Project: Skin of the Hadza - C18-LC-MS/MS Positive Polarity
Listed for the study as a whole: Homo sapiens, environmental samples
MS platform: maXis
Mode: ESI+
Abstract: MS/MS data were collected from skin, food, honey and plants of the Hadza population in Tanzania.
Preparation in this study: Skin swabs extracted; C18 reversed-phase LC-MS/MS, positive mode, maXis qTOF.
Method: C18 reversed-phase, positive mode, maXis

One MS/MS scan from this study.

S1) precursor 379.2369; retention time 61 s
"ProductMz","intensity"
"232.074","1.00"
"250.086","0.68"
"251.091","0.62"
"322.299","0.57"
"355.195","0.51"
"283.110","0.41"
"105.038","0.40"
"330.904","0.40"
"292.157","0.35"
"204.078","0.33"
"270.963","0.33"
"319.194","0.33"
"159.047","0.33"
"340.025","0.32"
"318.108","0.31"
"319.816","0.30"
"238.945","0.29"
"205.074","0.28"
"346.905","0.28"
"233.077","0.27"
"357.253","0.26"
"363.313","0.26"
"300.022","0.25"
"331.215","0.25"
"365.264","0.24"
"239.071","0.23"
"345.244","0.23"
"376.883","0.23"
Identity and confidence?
Tentative composition C24H31N2O2+. Much of the strong signal is not assigned to this ion.
